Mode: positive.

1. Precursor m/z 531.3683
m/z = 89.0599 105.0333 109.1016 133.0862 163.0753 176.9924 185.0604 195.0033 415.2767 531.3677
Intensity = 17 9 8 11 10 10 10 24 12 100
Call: Best ion formula, uncertain: C30H52NaO6+. This scan alone may not settle the call. Estimated probability 0.66. RT = 315 s.
Candidates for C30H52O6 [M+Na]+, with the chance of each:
- CC1=C(CCC2C(C)(O)CCC3OC(C)(C)C(O)CCC32C)C(C)(CC=CC(C)(C)OO)C(O)CC1, p=0.15
- not listed, p=0.85
Peak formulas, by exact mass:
- 105.0333: C7H5O+
- 109.1016: C8H13+
- 163.0753: C10H11O2+
- 185.0604: C12H9O2+
- 531.3677: C30H52NaO6+ precursor

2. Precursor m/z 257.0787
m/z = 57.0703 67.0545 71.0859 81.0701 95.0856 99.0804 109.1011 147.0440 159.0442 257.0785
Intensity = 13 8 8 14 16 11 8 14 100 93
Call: Small ions: 99.0804 C6H11O+, 95.0856 C7H11+, 81.0701 C6H9+, 71.0859 C5H11+, 67.0545 C5H7+, 57.0703 C4H9+. Formula candidates: C13H14NaO4+ (score 0.13, explains 81%). RT = 251 s

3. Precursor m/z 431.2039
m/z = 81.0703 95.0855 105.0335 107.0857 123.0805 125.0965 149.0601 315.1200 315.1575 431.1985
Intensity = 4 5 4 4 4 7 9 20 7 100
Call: Small ions: 125.0965 C8H13O+, 123.0805 C8H11O+, 107.0857 C8H11+, 95.0855 C7H11+, 81.0703 C6H9+. Formula candidates: C22H32NaO7+ (score 0.30, explains 100%). RT = 253 s

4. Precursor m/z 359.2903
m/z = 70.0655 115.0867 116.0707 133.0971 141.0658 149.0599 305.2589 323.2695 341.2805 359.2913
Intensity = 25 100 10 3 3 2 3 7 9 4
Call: Likely 3-hydroxytetradecanoyl ornithine, CCCCCCCCCCCC(O)CC(=O)NC(CCCN)C(=O)O or a close isomer (C19H38N2O4, [M+H]+). Class: Carboxylic acids and derivatives. Estimated probability 0.71. RT = 253 s.
Candidates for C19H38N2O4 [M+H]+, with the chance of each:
- 3-hydroxytetradecanoyl ornithine, CCCCCCCCCCCC(O)CC(=O)NC(CCCN)C(=O)O, p=0.71
- not listed, p=0.29
Peak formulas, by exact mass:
- 70.0655: C4H8N+
- 115.0867: C5H11N2O+
- 116.0707: C5H10NO2+
- 323.2695: C19H35N2O2+ (2 H2O lost)
- 341.2805: C19H37N2O3+ (H2O lost)
- 359.2913: C19H39N2O4+ precursor

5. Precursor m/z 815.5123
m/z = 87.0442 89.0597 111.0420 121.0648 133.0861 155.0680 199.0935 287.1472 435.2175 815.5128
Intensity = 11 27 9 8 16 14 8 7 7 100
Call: Ion C41H76NaO14+, likely [M+Na]+ of C41H76O14; structure open. Estimated probability 0.78. RT = 339 s.
Candidates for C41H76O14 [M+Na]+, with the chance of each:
- CCCCCCCCCc1ccc(OCCOCCOCCOCCOCCOCCOCCOCCOCCOCCOCCOCCOCCO)cc1, p=0.38
- CCCCCCCCCOCCOCCOCCOCCOCCOCCOCCOCCOCCOCCOCCOCCOCCOc1ccccc1, p=0.07
- CCCCCCC(C)(C)c1ccc(OCCOCCOCCOCCOCCOCCOCCOCCOCCOCCOCCOCCOCCO)cc1, p=0.03
- not listed, p=0.52
Peak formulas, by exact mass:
- 87.0442: C4H7O2+
- 89.0597: C4H9O2+
- 111.0420: C4H8NaO2+
- 121.0648: C8H9O+
- 133.0861: C6H13O3+
- 155.0680: C6H12NaO3+
- 199.0935: C8H16NaO4+
- 287.1472: C12H24NaO6+
- 435.2175: C27H31O5+
- 815.5128: C41H76NaO14+ precursor

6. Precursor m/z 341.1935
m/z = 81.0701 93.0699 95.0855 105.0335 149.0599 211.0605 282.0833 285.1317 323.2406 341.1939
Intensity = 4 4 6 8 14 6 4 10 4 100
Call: Neutral losses: C4H8 to 285.1317. Small ions: 95.0855 C7H11+, 93.0699 C7H9+, 81.0701 C6H9+. RT = 299 s

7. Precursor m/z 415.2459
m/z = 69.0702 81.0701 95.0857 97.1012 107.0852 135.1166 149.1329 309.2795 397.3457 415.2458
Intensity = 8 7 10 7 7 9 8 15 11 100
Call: Best ion formula, uncertain: C23H36NaO5+. Estimated probability 0.59. RT = 406 s.
Peak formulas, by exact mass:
- 69.0702: C5H9+
- 81.0701: C6H9+
- 95.0857: C7H11+
- 97.1012: C7H13+
- 107.0852: C8H11+
- 135.1166: C10H15+
- 149.1329: C11H17+
- 415.2458: C23H36NaO5+ precursor

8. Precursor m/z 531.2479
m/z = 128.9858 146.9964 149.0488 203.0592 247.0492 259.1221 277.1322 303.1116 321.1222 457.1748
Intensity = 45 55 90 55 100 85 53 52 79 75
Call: Formula candidates: C23H39N4O8S+ (score 0.08, explains 94%). RT = 260 s

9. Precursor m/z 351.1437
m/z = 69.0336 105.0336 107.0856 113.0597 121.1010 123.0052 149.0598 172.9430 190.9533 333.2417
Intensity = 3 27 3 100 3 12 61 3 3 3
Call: Ion C18H23O7+, likely [M+H]+ of C18H22O7; structure open. Estimated probability 0.85. RT = 311 s.
Candidates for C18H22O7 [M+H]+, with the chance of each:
- C=C(C)C(=O)OCCOC(=O)CCOCCOC(=O)c1ccccc1 (in silico), p=0.11
- C=C(C)C(=O)OCCOCCOCCOC(=O)C(=O)c1ccccc1, p=0.07
- not listed, p=0.82
Peak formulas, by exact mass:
- 105.0336: C7H5O+
- 113.0597: C6H9O2+
- 149.0598: C9H9O2+

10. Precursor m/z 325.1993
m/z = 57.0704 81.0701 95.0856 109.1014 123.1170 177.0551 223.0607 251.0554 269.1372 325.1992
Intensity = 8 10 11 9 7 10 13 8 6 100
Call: Neutral losses: C4H8 to 269.1372. Small ions: 123.1170 C9H15+, 109.1014 C8H13+, 95.0856 C7H11+, 81.0701 C6H9+, 57.0704 C4H9+. RT = 395 s

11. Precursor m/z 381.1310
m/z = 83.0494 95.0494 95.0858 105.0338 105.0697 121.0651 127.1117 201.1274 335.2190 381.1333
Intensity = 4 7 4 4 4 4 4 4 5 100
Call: Best ion formula, uncertain: C20H22NaO6+. Estimated probability 0.65. RT = 258 s.
Peak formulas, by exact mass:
- 83.0494: C5H7O+
- 95.0494: C6H7O+
- 95.0858: C7H11+
- 105.0338: C7H5O+
- 105.0697: C8H9+
- 121.0651: C8H9O+
- 127.1117: C8H15O+
- 201.1274: C14H17O+ (C6H5NaO5 lost)
- 381.1333: C20H22NaO6+ precursor

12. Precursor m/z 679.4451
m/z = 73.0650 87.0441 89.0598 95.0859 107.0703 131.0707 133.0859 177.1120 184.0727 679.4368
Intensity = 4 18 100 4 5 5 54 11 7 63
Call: Small ions: 133.0859 C6H13O3+, 89.0598 C4H9O2+, 87.0441 C4H7O2+. Possible markers: 133.0859 (polyethylene glycol unit), 89.0598 (polyethylene glycol unit). RT = 356 s

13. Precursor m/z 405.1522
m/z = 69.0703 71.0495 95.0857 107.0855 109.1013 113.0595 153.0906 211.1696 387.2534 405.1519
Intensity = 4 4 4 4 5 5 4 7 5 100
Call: Best ion formula, uncertain: C19H26NaO8+. Estimated probability 0.80. RT = 271 s.
Peak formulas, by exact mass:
- 69.0703: C5H9+
- 71.0495: C4H7O+
- 95.0857: C7H11+
- 107.0855: C8H11+
- 109.1013: C8H13+
- 113.0595: C6H9O2+
- 153.0906: C9H13O2+
- 211.1696: C13H23O2+ (C6H3NaO6 lost)
- 405.1519: C19H26NaO8+ precursor

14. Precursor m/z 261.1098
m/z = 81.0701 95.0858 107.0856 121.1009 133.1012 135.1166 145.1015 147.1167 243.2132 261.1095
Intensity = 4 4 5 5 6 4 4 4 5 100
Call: Ion C13H18NaO4+, likely [M+Na]+ of C13H18O4; structure open. Estimated probability 0.75. RT = 254 s.
Peak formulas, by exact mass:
- 81.0701: C6H9+ (C7H9NaO4 lost)
- 95.0858: C7H11+ (C6H7NaO4 lost)
- 107.0856: C8H11+ (C5H7NaO4 lost)
- 121.1009: C9H13+ (C4H5NaO4 lost)
- 133.1012: C10H13+ (C3H5NaO4 lost)
- 135.1166: C10H15+ (C3H3NaO4 lost)
- 145.1015: C11H13+ (C2H5NaO4 lost)
- 147.1167: C11H15+ (C2H3NaO4 lost)
- 261.1095: C13H18NaO4+ precursor

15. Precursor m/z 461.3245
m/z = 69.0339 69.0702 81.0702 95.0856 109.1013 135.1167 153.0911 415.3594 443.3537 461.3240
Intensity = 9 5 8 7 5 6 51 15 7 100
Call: Small ions: 135.1167 C10H15+, 109.1013 C8H13+, 95.0856 C7H11+, 81.0702 C6H9+, 69.0702 C5H9+, 69.0339 C4H5O+. RT = 383 s

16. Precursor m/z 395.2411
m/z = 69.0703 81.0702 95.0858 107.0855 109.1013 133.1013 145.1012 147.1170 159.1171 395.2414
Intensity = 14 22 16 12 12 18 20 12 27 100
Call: Small ions: 159.1171 C12H15+, 147.1170 C11H15+, 145.1012 C11H13+, 133.1013 C10H13+, 109.1013 C8H13+, 107.0855 C8H11+, 95.0858 C7H11+, 81.0702 C6H9+, 69.0703 C5H9+. Formula candidates: C20H36NaO6+ (score 0.11, explains 100%). RT = 394 s

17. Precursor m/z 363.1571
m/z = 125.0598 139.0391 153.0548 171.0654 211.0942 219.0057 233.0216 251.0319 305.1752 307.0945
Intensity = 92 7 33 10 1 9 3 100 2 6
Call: Ion C16H28O7P+, likely [M+H]+ of C16H27O7P; structure open. Estimated probability 0.76. RT = 277 s.
Peak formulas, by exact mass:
- 125.0598: C7H9O2+
- 139.0391: C7H7O3+
- 153.0548: C8H9O3+
- 171.0654: C8H11O4+ (C8H17O3P lost)
- 219.0057: C7H8O6P+ (C9H20O lost)
- 251.0319: C8H12O7P+ (C8H16 lost)
- 307.0945: C12H20O7P+ (C4H8 lost)

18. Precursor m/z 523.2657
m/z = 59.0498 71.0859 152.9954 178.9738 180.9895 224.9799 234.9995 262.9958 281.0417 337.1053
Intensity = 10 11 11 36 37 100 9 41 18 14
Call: Small ions: 71.0859 C5H11+, 59.0498 C3H7O+. RT = 391 s

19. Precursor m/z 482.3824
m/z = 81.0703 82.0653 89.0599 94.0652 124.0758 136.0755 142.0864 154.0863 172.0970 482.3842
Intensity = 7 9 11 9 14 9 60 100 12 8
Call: Formula candidates: C28H52NO5+ (score 0.88, explains 96%). The first would be C28H51NO5 as [M+H]+. Assuming C28H52NO5+: peaks explained: 172.0970 C8H14NO3+, 154.0863 C8H12NO2+, 142.0864 C7H12NO2+, 136.0755 C8H10NO+, 124.0758 C7H10NO+, 94.0652 C6H8N+, 82.0653 C5H8N+, 81.0703 C6H9+. RT = 379 s

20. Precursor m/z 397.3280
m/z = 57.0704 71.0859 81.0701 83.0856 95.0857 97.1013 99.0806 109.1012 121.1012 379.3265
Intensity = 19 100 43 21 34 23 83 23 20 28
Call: Small ions: 121.1012 C9H13+, 109.1012 C8H13+, 99.0806 C6H11O+, 97.1013 C7H13+, 95.0857 C7H11+, 83.0856 C6H11+, 81.0701 C6H9+, 71.0859 C5H11+, 57.0704 C4H9+. RT = 387 s

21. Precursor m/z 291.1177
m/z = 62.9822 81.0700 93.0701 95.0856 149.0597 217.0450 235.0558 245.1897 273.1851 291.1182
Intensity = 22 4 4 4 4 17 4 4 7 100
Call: Neutral losses: C4H8 to 235.0558. Small ions: 95.0856 C7H11+, 93.0701 C7H9+, 81.0700 C6H9+. RT = 262 s

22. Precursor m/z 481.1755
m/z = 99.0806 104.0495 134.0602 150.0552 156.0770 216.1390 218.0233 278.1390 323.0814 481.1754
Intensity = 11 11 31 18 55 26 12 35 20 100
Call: Ion C21H29N4O7S+, likely [M+H]+ of C21H28N4O7S; structure open. Estimated probability 0.77. RT = 264 s.
Peak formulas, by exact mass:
- 99.0806: C6H11O+
- 104.0495: C7H6N+
- 134.0602: C8H8NO+
- 150.0552: C8H8NO2+
- 156.0770: C6H10N3O2+
- 216.1390: C14H18NO+
- 278.1390: C15H20NO4+
- 323.0814: C13H15N4O4S+ (C8H14O3 lost)
- 481.1754: C21H29N4O7S+ precursor

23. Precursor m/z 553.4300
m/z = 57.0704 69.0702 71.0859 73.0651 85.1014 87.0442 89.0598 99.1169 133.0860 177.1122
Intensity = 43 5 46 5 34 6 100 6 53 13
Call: Best ion formula, uncertain: C29H61O9+. Estimated probability 0.82. RT = 345 s.
Peak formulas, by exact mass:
- 57.0704: C4H9+
- 69.0702: C5H9+
- 71.0859: C5H11+
- 73.0651: C4H9O+
- 85.1014: C6H13+
- 87.0442: C4H7O2+
- 89.0598: C4H9O2+
- 99.1169: C7H15+
- 133.0860: C6H13O3+
- 177.1122: C8H17O4+

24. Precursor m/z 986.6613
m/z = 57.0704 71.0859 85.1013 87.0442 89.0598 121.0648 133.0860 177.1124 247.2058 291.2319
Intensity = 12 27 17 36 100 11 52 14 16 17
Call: Tentatively CCCCCCCCCc1ccc(OCCOCCOCCOCCOCCOCCOCCOCCOCCOCCOCCOCCOCCOCCOCCOCCOCCO)cc1 or a related isomer (C49H92O18, [M+NH4]+). Estimated probability 0.52. RT = 337 s.
Candidates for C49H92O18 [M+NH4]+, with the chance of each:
- CCCCCCCCCc1ccc(OCCOCCOCCOCCOCCOCCOCCOCCOCCOCCOCCOCCOCCOCCOCCOCCOCCO)cc1, p=0.37
- CCCCCCC(C)(C)c1ccc(OCCOCCOCCOCCOCCOCCOCCOCCOCCOCCOCCOCCOCCOCCOCCOCCOCCO)cc1, p=0.08
- CCCCCC(C)(CC)c1ccc(OCCOCCOCCOCCOCCOCCOCCOCCOCCOCCOCCOCCOCCOCCOCCOCCOCCO)cc1, p=0.07
- not listed, p=0.48
Peak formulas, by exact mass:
- 57.0704: C4H9+
- 71.0859: C5H11+
- 85.1013: C6H13+
- 87.0442: C4H7O2+
- 89.0598: C4H9O2+
- 121.0648: C8H9O+
- 133.0860: C6H13O3+
- 177.1124: C8H17O4+
- 247.2058: C17H27O+
- 291.2319: C19H31O2+

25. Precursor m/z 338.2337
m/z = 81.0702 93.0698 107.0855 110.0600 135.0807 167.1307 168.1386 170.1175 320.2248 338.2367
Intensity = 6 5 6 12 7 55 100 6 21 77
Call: Formula candidates: C19H32NO4+ (score 0.86, explains 86%). The first would be C19H31NO4 as [M+H]+. Assuming C19H32NO4+: peaks explained: 170.1175 C9H16NO2+, 168.1386 C10H18NO+, 135.0807 C9H11O+, 110.0600 C6H8NO+, 107.0855 C8H11+, 93.0698 C7H9+, 81.0702 C6H9+. RT = 263 s

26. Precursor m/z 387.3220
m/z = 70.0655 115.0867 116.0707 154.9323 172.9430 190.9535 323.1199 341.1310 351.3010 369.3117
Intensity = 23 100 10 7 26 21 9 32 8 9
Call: Tentatively 3-hydroxyhexadecanoyl ornithine, CCCCCCCCCCCCCC(O)CC(=O)NC(CCCN)C(=O)O or a related isomer (C21H42N2O4, [M+H]+). Class: Carboxylic acids and derivatives. Estimated probability 0.68. RT = 281 s.
Candidates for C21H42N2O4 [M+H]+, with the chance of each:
- 3-hydroxyhexadecanoyl ornithine, CCCCCCCCCCCCCC(O)CC(=O)NC(CCCN)C(=O)O, p=0.19
- not listed, p=0.81
Peak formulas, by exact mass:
- 70.0655: C4H8N+
- 115.0867: C5H11N2O+
- 116.0707: C5H10NO2+
- 351.3010: C21H39N2O2+ (2 H2O lost)
- 369.3117: C21H41N2O3+ (H2O lost)

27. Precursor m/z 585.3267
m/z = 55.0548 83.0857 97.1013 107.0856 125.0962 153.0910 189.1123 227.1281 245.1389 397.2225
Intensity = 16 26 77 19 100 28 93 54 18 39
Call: Best ion formula, uncertain: C30H49O11+. RT = 283 s.
Peak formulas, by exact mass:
- 55.0548: C4H7+
- 83.0857: C6H11+
- 97.1013: C7H13+
- 107.0856: C8H11+
- 125.0962: C8H13O+
- 153.0910: C9H13O2+
- 189.1123: C9H17O4+
- 227.1281: C12H19O4+
- 245.1389: C12H21O5+
- 397.2225: C21H33O7+ (C9H16O4 lost)

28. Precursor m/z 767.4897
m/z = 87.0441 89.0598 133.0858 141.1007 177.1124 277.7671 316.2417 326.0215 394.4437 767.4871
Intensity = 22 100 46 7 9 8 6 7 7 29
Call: Best ion formula, uncertain: C37H76KO13+. Another ion of the same compound would help confirm this. Estimated probability 0.60. RT = 353 s.
Peak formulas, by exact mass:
- 87.0441: C4H7O2+
- 89.0598: C4H9O2+
- 133.0858: C6H13O3+
- 177.1124: C8H17O4+
- 767.4871: C37H76KO13+ precursor

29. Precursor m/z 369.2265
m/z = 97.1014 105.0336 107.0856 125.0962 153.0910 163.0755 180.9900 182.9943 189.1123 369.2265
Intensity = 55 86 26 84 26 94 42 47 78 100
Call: Small ions: 125.0962 C8H13O+, 107.0856 C8H11+, 97.1014 C7H13+. RT = 279 s

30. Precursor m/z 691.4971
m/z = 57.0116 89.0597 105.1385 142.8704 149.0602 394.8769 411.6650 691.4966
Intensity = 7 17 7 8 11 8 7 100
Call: Ion formula C35H72NaO11+; adduct and structure open. Another ion of the same compound would help confirm this. RT = 399 s

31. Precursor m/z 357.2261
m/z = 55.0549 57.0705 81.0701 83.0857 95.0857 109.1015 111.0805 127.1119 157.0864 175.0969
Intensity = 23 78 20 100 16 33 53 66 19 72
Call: Best ion formula, uncertain: C19H33O6+. Estimated probability 0.69. RT = 287 s.
Peak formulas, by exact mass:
- 55.0549: C4H7+
- 57.0705: C4H9+
- 81.0701: C6H9+
- 83.0857: C6H11+
- 95.0857: C7H11+
- 109.1015: C8H13+
- 111.0805: C7H11O+
- 127.1119: C8H15O+
- 157.0864: C8H13O3+
- 175.0969: C8H15O4+ (C11H18O2 lost)

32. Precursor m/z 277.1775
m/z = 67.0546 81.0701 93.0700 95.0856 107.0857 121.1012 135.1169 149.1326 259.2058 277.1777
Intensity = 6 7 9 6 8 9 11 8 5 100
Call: Best ion formula, uncertain: C15H26NaO3+. This scan alone may not settle the call. Estimated probability 0.73. RT = 256 s.
Peak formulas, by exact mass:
- 67.0546: C5H7+
- 81.0701: C6H9+ (C9H17NaO3 lost)
- 93.0700: C7H9+ (C8H17NaO3 lost)
- 95.0856: C7H11+ (C8H15NaO3 lost)
- 107.0857: C8H11+ (C7H15NaO3 lost)
- 121.1012: C9H13+ (C6H13NaO3 lost)
- 135.1169: C10H15+ (C5H11NaO3 lost)
- 149.1326: C11H17+ (C4H9NaO3 lost)
- 277.1777: C15H26NaO3+ precursor

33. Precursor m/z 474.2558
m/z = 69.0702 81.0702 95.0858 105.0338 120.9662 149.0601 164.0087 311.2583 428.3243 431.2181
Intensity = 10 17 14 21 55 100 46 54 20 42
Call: Small ions: 95.0858 C7H11+, 81.0702 C6H9+, 69.0702 C5H9+. RT = 291 s

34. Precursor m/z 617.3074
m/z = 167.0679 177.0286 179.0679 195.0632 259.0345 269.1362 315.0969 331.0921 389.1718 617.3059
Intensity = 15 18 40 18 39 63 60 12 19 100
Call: Unassigned. RT = 393 s

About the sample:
Sample origin: Homo sapiens
Acquired on: Q Exactive
Method: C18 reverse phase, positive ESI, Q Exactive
Time: day 24
Extract: methanol-water (4:1)
Material: saliva swab
Clinical group: Staphylococcus aureus device infection
Treatment: bacteriophage therapy with antibiotics
Data set: Bacteriophage
Accession: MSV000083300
